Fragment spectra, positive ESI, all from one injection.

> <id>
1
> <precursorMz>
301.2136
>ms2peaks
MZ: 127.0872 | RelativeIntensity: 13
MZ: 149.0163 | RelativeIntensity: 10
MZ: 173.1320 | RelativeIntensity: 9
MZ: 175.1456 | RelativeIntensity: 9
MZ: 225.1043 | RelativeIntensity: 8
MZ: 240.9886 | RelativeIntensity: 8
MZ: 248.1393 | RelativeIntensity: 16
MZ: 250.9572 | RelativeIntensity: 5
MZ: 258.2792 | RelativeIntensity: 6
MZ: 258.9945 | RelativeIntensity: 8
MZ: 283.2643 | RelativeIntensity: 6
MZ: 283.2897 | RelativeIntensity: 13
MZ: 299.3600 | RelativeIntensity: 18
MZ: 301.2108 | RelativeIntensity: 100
Composition C18H30NaO2+; not identified further. Another ion of the same compound would help confirm this. Observed at 382 s.

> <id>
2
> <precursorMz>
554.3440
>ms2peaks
MZ: 88.0384 | RelativeIntensity: 17 | assignment: C3H6NO2+
MZ: 106.0496 | RelativeIntensity: 21 | assignment: C3H8NO3+
MZ: 155.0104 | RelativeIntensity: 7 | assignment: C3H8O5P+
MZ: 369.3360 | RelativeIntensity: 100 | assignment: C23H45O3+ (loss of C3H8NO6P)
MZ: 370.3411 | RelativeIntensity: 21
MZ: 371.3467 | RelativeIntensity: 6
MZ: 382.3285 | RelativeIntensity: 23 | assignment: C23H44NO3+ (loss of C3H9O6P)
MZ: 425.2758 | RelativeIntensity: 6
MZ: 449.3015 | RelativeIntensity: 26 | assignment: C23H46O6P+ (loss of C3H7NO3)
MZ: 450.3080 | RelativeIntensity: 6
MZ: 451.3082 | RelativeIntensity: 7
MZ: 536.3403 | RelativeIntensity: 24
MZ: 552.4006 | RelativeIntensity: 36
MZ: 554.3425 | RelativeIntensity: 64 | assignment: C26H53NO9P+ precursor
Likely the lipid LPS 20:0 (C26H52NO9P, [M+H]+). Observed at 400 s.

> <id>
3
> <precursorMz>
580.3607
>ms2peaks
MZ: 88.0389 | RelativeIntensity: 15 | assignment: C3H6NO2+
MZ: 95.0840 | RelativeIntensity: 9
MZ: 98.9864 | RelativeIntensity: 13
MZ: 106.0483 | RelativeIntensity: 21
MZ: 125.0008 | RelativeIntensity: 11
MZ: 184.0735 | RelativeIntensity: 10 | assignment: C5H15NO4P+
MZ: 395.3514 | RelativeIntensity: 100 | assignment: C25H47O3+ (loss of C3H8NO6P)
MZ: 396.3541 | RelativeIntensity: 22
MZ: 408.3444 | RelativeIntensity: 19 | assignment: C25H46NO3+ (loss of C3H9O6P)
MZ: 412.7740 | RelativeIntensity: 11
MZ: 475.3229 | RelativeIntensity: 15
MZ: 562.3506 | RelativeIntensity: 23 | assignment: C28H53NO8P+ (loss of H2O)
MZ: 578.4236 | RelativeIntensity: 20
MZ: 580.3619 | RelativeIntensity: 64 | assignment: C28H55NO9P+ precursor
Likely the lipid LPS 22:1 (C28H54NO9P, [M+H]+). Observed at 411 s.

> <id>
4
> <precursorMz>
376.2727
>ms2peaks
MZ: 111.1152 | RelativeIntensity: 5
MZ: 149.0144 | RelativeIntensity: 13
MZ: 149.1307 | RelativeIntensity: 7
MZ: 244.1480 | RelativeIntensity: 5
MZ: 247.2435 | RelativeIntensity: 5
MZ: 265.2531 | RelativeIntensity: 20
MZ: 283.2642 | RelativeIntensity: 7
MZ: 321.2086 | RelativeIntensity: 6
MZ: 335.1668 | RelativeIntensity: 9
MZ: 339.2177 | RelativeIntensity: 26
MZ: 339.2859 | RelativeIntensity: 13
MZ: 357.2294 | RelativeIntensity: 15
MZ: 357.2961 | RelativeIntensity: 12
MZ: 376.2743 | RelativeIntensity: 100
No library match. Formula: undetermined. Observed at 429 s.

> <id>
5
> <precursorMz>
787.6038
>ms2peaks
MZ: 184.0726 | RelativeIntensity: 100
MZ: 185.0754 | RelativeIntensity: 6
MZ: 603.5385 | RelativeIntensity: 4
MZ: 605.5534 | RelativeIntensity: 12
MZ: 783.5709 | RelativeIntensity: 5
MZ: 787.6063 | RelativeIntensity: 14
Composition C44H85NO8P+; not identified further. Likely class: Glycerophospholipids. What was isolated is the M+1 isotope of that ion. Observed at 433 s.

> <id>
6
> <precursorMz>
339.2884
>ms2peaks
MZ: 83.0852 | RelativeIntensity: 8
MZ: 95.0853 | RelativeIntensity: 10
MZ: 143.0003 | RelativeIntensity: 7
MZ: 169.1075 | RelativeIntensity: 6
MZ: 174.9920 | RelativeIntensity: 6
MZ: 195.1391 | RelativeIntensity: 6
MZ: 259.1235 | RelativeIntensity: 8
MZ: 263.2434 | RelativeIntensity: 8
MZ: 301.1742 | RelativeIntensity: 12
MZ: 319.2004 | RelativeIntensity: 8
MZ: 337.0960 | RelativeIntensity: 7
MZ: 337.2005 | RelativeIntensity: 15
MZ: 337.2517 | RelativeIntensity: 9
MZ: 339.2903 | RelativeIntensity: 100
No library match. Formula: undetermined. Fragments with one fitting formula: 95.0853 C7H11+, 83.0852 C6H11+. Observed at 434 s.

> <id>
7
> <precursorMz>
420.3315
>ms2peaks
MZ: 149.0186 | RelativeIntensity: 9
MZ: 155.0100 | RelativeIntensity: 29
MZ: 171.1365 | RelativeIntensity: 100 | assignment: C10H19O2+
MZ: 172.1428 | RelativeIntensity: 8
MZ: 193.0310 | RelativeIntensity: 8
MZ: 216.9763 | RelativeIntensity: 6
MZ: 250.1653 | RelativeIntensity: 9 | assignment: C11H24NO5+ (loss of C11H22O)
MZ: 260.0899 | RelativeIntensity: 6
MZ: 300.0822 | RelativeIntensity: 7
MZ: 355.2043 | RelativeIntensity: 10
MZ: 377.2421 | RelativeIntensity: 6
MZ: 391.7466 | RelativeIntensity: 7
MZ: 403.3007 | RelativeIntensity: 7
MZ: 404.3113 | RelativeIntensity: 10
[M+NH4]+ of C22H42O6; best candidate, uncertain: Triethylene glycol bis(2-ethylhexanoate), CCCCC(CC)C(=O)OCCOCCOCCOC(=O)C(CC)CCCC. Observed at 440 s.
Candidates for C22H42O6 [M+NH4]+, with the chance of each: Triethylene glycol bis(2-ethylhexanoate), CCCCC(CC)C(=O)OCCOCCOCCOC(=O)C(CC)CCCC 63%; something else 37%

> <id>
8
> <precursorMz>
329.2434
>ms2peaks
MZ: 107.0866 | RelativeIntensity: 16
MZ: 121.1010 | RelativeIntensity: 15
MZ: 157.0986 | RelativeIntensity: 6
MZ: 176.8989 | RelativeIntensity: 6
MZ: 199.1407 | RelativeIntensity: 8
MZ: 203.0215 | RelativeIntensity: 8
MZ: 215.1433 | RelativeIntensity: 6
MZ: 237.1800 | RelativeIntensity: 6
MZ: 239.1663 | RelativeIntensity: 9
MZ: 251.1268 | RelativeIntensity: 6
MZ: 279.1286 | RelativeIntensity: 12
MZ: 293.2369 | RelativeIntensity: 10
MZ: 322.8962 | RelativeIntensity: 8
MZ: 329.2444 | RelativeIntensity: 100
Composition C20H34NaO2+; not identified further. Another ion of the same compound would help confirm this. Observed at 452 s.

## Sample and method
Sample origin: Mus musculus
MS platform: Bruker impact HD (Q-TOF)
Preparation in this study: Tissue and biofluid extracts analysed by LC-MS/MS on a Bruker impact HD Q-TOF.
Sample: time: embryonic day 17.5
Dataset: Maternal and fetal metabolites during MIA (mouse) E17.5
Tags: Microbiome, pregnancy, fetomaternal
